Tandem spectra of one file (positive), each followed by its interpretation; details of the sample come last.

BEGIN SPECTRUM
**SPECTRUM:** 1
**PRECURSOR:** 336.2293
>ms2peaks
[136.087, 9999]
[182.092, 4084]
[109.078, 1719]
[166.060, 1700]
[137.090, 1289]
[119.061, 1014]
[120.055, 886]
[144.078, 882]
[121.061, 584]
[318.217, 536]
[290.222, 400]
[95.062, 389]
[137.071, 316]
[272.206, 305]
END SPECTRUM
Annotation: Ion C18H30N3O3+, likely [M+H]+ of C18H29N3O3; structure open. Estimated probability 0.77. Elutes at 254 s.
Annotated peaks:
- 119.061 = C7H7N2+
- 120.055 = C6H6N3+
- 121.061 = C3H9N2O3+
- 136.087 = C7H10N3+
- 144.078 = C5H10N3O2+
- 182.092 = C8H12N3O2+
- 290.222 = C17H28N3O+ (loss of CH2O2)

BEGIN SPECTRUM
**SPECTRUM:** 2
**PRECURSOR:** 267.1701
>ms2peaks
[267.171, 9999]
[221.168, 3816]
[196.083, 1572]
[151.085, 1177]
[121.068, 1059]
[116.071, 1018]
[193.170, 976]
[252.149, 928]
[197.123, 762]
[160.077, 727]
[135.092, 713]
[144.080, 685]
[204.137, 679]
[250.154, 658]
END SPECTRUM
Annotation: Neutral losses: C2H2O3 to 193.170. Small ions: 135.092 C8H11N2+, 116.071 C5H10NO2+. Elutes at 256 s.

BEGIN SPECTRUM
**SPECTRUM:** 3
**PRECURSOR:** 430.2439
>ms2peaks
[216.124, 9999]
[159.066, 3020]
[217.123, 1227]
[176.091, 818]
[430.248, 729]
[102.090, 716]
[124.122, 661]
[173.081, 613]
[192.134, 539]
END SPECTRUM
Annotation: Likely COC(=O)CCC(=O)OCCN1C(C)(C)CC(OC(=O)CCC(=O)OC)CC1(C)C (C21H35NO8, [M+H]+). Estimated probability 0.76. Elutes at 235 s.
Possible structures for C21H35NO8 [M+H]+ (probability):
- COC(=O)CCC(=O)OCCN1C(C)(C)CC(OC(=O)CCC(=O)OC)CC1(C)C (76%)
- other (24%)
Annotated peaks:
- 159.066 = C7H11O4+
- 173.081 = C8H13O4+
- 176.091 = C7H14NO4+
- 216.124 = C10H18NO4+
- 217.123 = C14H17O2+
- 430.248 = C21H36NO8+ precursor

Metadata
Mass spectrometer: maXis
Material: synthetic N-acyl amide mixture from C22:4 fatty acid
Run type: standard
Method: LC-MS/MS positive mode, maXis Q-ToF
Study: Synthetic mixtures of acyl amides
Tags: acyl amides, lipid
